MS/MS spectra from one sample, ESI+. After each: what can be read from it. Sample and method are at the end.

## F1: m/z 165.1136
59.061   4 "C2H7N2+ (C6H6N2 lost)"
67.030   3
83.061   67 "C4H7N2+ (C4H6N2 lost)"
84.946   5
107.060   22 "C6H7N2+ (C2H6N2 lost)"
111.149   4
115.964   89
116.972   33
123.092   6 "C7H11N2+ (CH2N2 lost)"
124.087   79 "C6H10N3+ (C2H3N lost)"
125.071   5
125.082   17 "C5H9N4+ (C3H4 lost)"
133.975   15
138.981   4
148.087   71 "C8H10N3+ (NH3 lost)"
149.082   4 "C7H9N4+ (CH4 lost)"
165.114   100 "precursor"
-> Best ion formula, uncertain: C8H13N4+. Estimated probability 0.88. RT = 10.6 min

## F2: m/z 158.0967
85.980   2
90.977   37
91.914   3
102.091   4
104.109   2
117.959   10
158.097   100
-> Reads as inorganic or metal-containing ion. This scan alone may not settle the call. Estimated probability 0.78. RT = 10.3 min

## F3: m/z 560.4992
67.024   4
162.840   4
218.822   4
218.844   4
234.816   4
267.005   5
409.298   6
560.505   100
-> Best ion formula, uncertain: C34H67NNaO3+. Another ion of the same compound would help confirm this. RT = 10.3 min

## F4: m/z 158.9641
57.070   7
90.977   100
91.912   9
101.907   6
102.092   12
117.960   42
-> Reads as inorganic or metal-containing ion. Estimated probability 0.80. RT = 10.9 min

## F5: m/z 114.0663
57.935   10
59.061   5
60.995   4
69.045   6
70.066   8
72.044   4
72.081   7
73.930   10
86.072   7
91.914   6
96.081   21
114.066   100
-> Ion C4H8N3O+, likely [M+H]+ of C4H7N3O; structure open. RT = 10.7 min

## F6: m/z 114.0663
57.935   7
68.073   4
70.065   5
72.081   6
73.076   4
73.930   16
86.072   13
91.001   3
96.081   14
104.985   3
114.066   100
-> Ion C4H8N3O+, likely [M+H]+ of C4H7N3O; structure open. RT = 10.2 min

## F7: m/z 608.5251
153.055   5 "C8H9O3+"
164.805   4
209.117   82 "C12H17O3+"
237.112   100 "C13H17O4+"
238.116   5
293.174   17 "C17H25O4+"
306.968   4
421.440   5 "C29H57O+ (C8H13NO4 lost)"
507.409   6
581.215   4
-> Best ion formula, uncertain: C37H70NO5+. Estimated probability 0.59. RT = 10.3 min

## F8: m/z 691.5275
57.070   7 "C4H9+"
81.070   6 "C6H9+"
91.911   7
275.871   6
341.306   26 "C21H41O3+"
351.230   39 "C22H32NaO2+"
407.256   10 "C25H36NaO3+"
691.527   100 "precursor"
-> Best ion formula, uncertain: C43H72NaO5+. RT = 10.9 min

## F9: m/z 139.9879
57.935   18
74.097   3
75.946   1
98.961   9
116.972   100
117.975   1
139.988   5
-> Reads as inorganic or metal-containing ion. This scan alone may not settle the call. Estimated probability 0.78. RT = 10.3 min

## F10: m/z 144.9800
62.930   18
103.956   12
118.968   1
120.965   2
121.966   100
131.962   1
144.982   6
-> Reads as inorganic or metal-containing ion. This scan alone may not settle the call. Estimated probability 0.78. RT = 10.6 min

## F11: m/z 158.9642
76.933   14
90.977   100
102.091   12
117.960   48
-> Reads as inorganic or metal-containing ion. Estimated probability 0.80. RT = 10.2 min

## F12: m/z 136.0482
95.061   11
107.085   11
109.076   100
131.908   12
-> The ion is C4H7N3NaO+. Another ion of the same compound would help confirm this. RT = 10.6 min

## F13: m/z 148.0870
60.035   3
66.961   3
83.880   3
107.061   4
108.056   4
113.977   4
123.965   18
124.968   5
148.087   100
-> The ion is C8H10N3+. This scan alone may not settle the call. RT = 10.7 min

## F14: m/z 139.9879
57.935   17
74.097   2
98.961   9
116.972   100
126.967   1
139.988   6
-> Reads as inorganic or metal-containing ion. Estimated probability 0.80. RT = 10.8 min

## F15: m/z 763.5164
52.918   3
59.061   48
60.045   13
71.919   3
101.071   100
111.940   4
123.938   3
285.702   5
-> Fragments with one fitting formula: 101.071 C4H9N2O+, 60.045 C2H6NO+, 59.061 C2H7N2+. No confident formula. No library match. RT = 10.5 min

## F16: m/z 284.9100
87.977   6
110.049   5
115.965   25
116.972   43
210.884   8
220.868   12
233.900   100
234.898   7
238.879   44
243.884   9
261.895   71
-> Reads as inorganic or metal-containing ion. Estimated probability 0.80. RT = 10.7 min

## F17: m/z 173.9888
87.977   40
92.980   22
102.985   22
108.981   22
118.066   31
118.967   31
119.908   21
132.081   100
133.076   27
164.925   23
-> No confident formula. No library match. RT = 10.7 min

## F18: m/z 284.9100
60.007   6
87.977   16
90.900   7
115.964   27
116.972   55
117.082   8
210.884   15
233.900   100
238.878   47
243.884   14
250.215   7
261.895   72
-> Reads as inorganic or metal-containing ion. Estimated probability 0.80. RT = 10.2 min

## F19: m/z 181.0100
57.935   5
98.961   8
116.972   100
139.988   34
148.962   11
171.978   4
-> Reads as inorganic or metal-containing ion. Estimated probability 0.80. RT = 10.3 min

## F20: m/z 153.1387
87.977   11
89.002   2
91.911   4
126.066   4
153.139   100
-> Best ion formula, uncertain: C9H17N2+. This scan alone may not settle the call. RT = 10.6 min

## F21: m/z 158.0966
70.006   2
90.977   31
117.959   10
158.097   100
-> Reads as inorganic or metal-containing ion. This scan alone may not settle the call. Estimated probability 0.78. RT = 10.8 min

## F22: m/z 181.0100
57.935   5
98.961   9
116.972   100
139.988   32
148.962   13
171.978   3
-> Reads as inorganic or metal-containing ion. Estimated probability 0.80. RT = 10.8 min

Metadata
Organism or sample type: Mus musculus
Acquired on: Q Exactive
Preparation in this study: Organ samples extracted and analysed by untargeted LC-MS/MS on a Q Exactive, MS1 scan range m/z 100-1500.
Sex: female
Material: brain
Data set: ABX 3D Mouse Plates 22-28
Tags: 3DMouse
Repository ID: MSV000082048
